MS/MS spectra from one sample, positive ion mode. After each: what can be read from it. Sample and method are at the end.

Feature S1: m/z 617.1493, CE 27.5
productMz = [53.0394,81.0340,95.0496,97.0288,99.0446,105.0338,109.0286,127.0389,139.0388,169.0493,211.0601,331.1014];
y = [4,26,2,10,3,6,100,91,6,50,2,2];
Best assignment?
[M+H]+ of C29H28O15; a weak lead is CC(=O)OCC1OC(Oc2c(-c3ccc(O)cc3)oc3cc(O)cc(O)c3c2=O)C(OC(C)=O)C(OC(C)=O)C1OC(C)=O or something close to it.
Structure candidates for C29H28O15 [M+H]+, most likely first: CC(=O)OCC1OC(Oc2c(-c3ccc(O)cc3)oc3cc(O)cc(O)c3c2=O)C(OC(C)=O)C(OC(C)=O)C1OC(C)=O, p=35%; CC(=O)OCC1OC(Oc2cc(O)c3c(=O)cc(-c4ccc(O)c(O)c4)oc3c2)C(OC(C)=O)C(OC(C)=O)C1OC(C)=O, p=5%; something else, p=60%
Annotated peaks: 53.0394 C4H5+; 81.0340 C5H5O+; 97.0288 C5H5O2+; 105.0338 C7H5O+; 109.0286 C6H5O2+; 127.0389 C6H7O3+; 139.0388 C7H7O3+; 169.0493 C8H9O4+

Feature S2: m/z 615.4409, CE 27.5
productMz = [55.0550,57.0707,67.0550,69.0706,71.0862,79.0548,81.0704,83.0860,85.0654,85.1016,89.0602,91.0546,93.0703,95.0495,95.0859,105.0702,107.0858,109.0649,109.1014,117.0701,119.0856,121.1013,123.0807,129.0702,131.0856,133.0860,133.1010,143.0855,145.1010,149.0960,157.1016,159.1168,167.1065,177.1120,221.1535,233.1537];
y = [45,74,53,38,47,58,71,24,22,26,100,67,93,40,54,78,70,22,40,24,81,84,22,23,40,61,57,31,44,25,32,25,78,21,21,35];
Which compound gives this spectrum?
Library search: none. No confident formula. Small ions: 159.1168 C12H15+, 157.1016 C12H13+, 145.1010 C11H13+, 143.0855 C11H11+, 133.1010 C10H13+, 133.0860 C6H13O3+, 131.0856 C10H11+, 129.0702 C10H9+, 123.0807 C8H11O+, 121.1013 C9H13+, 119.0856 C9H11+, 117.0701 C9H9+, 109.1014 C8H13+, 109.0649 C7H9O+, 107.0858 C8H11+, 105.0702 C8H9+, 95.0859 C7H11+, 95.0495 C6H7O+, 93.0703 C7H9+, 91.0546 C7H7+, 89.0602 C4H9O2+, 85.1016 C6H13+, 85.0654 C5H9O+, 83.0860 C6H11+, 81.0704 C6H9+, 79.0548 C6H7+, 71.0862 C5H11+, 69.0706 C5H9+, 67.0550 C5H7+, 55.0550 C4H7+.

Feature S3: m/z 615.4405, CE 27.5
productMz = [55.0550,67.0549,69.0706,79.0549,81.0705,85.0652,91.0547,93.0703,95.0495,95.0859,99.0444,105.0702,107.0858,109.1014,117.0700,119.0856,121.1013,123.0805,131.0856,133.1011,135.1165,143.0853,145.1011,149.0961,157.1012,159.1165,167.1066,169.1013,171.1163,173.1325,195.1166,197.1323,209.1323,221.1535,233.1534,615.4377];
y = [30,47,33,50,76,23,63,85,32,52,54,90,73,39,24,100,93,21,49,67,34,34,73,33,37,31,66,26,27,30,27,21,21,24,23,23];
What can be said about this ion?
Best ion formula, uncertain: C41H59O4+.
Annotated peaks: 55.0550 C4H7+; 67.0549 C5H7+; 69.0706 C5H9+; 79.0549 C6H7+; 81.0705 C6H9+; 85.0652 C5H9O+; 91.0547 C7H7+; 93.0703 C7H9+; 95.0495 C6H7O+; 95.0859 C7H11+; 99.0444 C5H7O2+; 105.0702 C8H9+; 107.0858 C8H11+; 109.1014 C8H13+; 117.0700 C9H9+; 119.0856 C9H11+; 121.1013 C9H13+; 123.0805 C8H11O+; 131.0856 C10H11+; 133.1011 C10H13+; 135.1165 C10H15+; 143.0853 C11H11+; 145.1011 C11H13+; 149.0961 C10H13O+; 157.1012 C12H13+; 159.1165 C12H15+; 167.1066 C10H15O2+; 169.1013 C13H13+; 171.1163 C13H15+; 173.1325 C13H17+; 195.1166 C15H15+; 197.1323 C15H17+; 209.1323 C16H17+; 221.1535 C14H21O2+; 233.1534 C15H21O2+; 615.4377 precursor

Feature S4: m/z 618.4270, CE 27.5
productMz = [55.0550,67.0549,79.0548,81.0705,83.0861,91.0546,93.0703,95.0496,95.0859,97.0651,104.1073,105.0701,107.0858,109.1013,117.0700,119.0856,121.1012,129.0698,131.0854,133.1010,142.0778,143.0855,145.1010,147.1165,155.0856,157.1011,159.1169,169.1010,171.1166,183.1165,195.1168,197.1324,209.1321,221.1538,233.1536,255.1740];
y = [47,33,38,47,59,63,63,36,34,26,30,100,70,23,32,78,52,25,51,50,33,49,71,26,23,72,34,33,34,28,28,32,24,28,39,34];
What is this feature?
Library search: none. Tentative formulas, best first: C36H61NO5P+ 0.22. Small ions: 171.1166 C13H15+, 169.1010 C13H13+, 159.1169 C12H15+, 157.1011 C12H13+, 155.0856 C12H11+, 147.1165 C11H15+, 145.1010 C11H13+, 143.0855 C11H11+, 133.1010 C10H13+, 131.0854 C10H11+, 129.0698 C10H9+, 121.1012 C9H13+, 119.0856 C9H11+, 117.0700 C9H9+, 109.1013 C8H13+, 107.0858 C8H11+, 105.0701 C8H9+, 104.1073 C5H14NO+, 97.0651 C6H9O+, 95.0859 C7H11+, 95.0496 C6H7O+, 93.0703 C7H9+, 91.0546 C7H7+, 83.0861 C6H11+, 81.0705 C6H9+, 79.0548 C6H7+, 67.0549 C5H7+, 55.0550 C4H7+.

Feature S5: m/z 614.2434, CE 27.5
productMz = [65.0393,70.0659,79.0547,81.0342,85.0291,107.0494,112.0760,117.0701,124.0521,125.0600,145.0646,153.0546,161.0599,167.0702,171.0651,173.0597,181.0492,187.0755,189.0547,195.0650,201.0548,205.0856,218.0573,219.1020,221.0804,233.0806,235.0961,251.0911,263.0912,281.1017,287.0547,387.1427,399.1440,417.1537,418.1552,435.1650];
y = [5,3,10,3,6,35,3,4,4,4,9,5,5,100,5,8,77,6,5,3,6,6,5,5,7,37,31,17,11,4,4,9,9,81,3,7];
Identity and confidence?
[M+NH4]+ of C28H36O14; a weak lead is COc1cc(C(=O)C2COC(c3cc(OC)c(OC4OC(CO)C(O)C(O)C4O)c(OC)c3)C2CO)cc(OC)c1O or something close to it. Class: Lignan glycosides.
Annotated peaks: 65.0393 C5H5+; 79.0547 C6H7+; 85.0291 C4H5O2+; 107.0494 C7H7O+; 125.0600 C7H9O2+; 145.0646 C10H9O+; 153.0546 C8H9O3+; 161.0599 C10H9O2+; 167.0702 C9H11O3+; 171.0651 C8H11O4+; 173.0597 C11H9O2+; 181.0492 C9H9O4+; 187.0755 C12H11O2+; 189.0547 C11H9O3+; 201.0548 C12H9O3+; 205.0856 C12H13O3+; 219.1020 C13H15O3+; 221.0804 C12H13O4+; 233.0806 C13H13O4+; 235.0961 C13H15O4+; 251.0911 C13H15O5+; 263.0912 C14H15O5+; 281.1017 C14H17O6+; 287.0547 C15H11O6+; 387.1427 C21H23O7+; 417.1537 C22H25O8+; 435.1650 C22H27O9+

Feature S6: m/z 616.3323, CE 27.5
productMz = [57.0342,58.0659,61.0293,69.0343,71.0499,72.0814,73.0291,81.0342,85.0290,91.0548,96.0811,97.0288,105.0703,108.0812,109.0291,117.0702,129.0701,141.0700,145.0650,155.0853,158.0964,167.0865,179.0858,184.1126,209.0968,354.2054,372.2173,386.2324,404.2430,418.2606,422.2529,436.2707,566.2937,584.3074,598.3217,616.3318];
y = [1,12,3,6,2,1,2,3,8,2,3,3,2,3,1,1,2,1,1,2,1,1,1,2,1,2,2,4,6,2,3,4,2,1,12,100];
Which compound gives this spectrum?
Best ion formula, uncertain: C30H50NO12+. Class: Prenol lipids.
Annotated peaks: 57.0342 C3H5O+; 58.0659 C3H8N+; 61.0293 C2H5O2+; 69.0343 C4H5O+; 71.0499 C4H7O+; 72.0814 C4H10N+; 73.0291 C3H5O2+; 81.0342 C5H5O+; 85.0290 C4H5O2+; 91.0548 C7H7+; 96.0811 C6H10N+; 97.0288 C5H5O2+; 105.0703 C8H9+; 108.0812 C7H10N+; 109.0291 C6H5O2+; 117.0702 C9H9+; 129.0701 C10H9+; 141.0700 C11H9+; 145.0650 C10H9O+; 155.0853 C12H11+; 158.0964 C11H12N+; 167.0865 C13H11+; 179.0858 C14H11+; 184.1126 C13H14N+; 209.0968 C15H13O+; 354.2054 C19H30O6+•; 404.2430 C23H34NO5+; 418.2606 C24H36NO5+; 422.2529 C23H36NO6+; 436.2707 C24H38NO6+; 584.3074 C29H46NO11+ (CH4O lost); 598.3217 C30H48NO11+ (H2O lost); 616.3318 precursor

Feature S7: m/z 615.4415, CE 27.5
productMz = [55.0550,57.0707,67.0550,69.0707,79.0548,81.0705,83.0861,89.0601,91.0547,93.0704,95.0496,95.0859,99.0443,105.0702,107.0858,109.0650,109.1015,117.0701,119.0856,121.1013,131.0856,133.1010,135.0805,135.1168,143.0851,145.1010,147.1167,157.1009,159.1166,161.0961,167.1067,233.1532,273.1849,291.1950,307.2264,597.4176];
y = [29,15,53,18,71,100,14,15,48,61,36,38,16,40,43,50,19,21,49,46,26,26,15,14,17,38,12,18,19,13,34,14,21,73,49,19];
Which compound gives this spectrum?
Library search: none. Tentative formulas, best first: C41H59O4+ 0.48. Small ions: 159.1166 C12H15+, 157.1009 C12H13+, 147.1167 C11H15+, 145.1010 C11H13+, 143.0851 C11H11+, 135.1168 C10H15+, 135.0805 C9H11O+, 133.1010 C10H13+, 131.0856 C10H11+, 121.1013 C9H13+, 119.0856 C9H11+, 117.0701 C9H9+, 109.1015 C8H13+, 109.0650 C7H9O+, 107.0858 C8H11+, 105.0702 C8H9+, 99.0443 C5H7O2+, 95.0859 C7H11+, 95.0496 C6H7O+, 93.0704 C7H9+, 91.0547 C7H7+, 89.0601 C4H9O2+, 83.0861 C6H11+, 81.0705 C6H9+, 79.0548 C6H7+, 69.0707 C5H9+, 67.0550 C5H7+.

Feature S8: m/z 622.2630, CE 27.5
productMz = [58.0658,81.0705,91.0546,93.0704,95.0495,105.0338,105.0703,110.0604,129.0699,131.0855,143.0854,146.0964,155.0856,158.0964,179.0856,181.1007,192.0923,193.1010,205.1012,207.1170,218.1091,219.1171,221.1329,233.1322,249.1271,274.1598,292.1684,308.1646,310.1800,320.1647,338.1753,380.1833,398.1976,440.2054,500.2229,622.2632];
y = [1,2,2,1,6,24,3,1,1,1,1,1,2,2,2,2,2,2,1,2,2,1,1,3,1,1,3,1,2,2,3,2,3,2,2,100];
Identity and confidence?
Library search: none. Tentative formulas, best first: C34H40NO10+ 0.16. Small ions: 158.0964 C11H12N+, 155.0856 C12H11+, 146.0964 C10H12N+, 143.0854 C11H11+, 131.0855 C10H11+, 129.0699 C10H9+, 110.0604 C6H8NO+, 105.0703 C8H9+, 95.0495 C6H7O+, 93.0704 C7H9+, 91.0546 C7H7+, 81.0705 C6H9+.

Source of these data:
Source given for the study: Aconitum carmichaelii
Instrument: Q Exactive
Data set: Reference metabolome of Aconitum carmichaelii, several tissues, redundant spectra removed
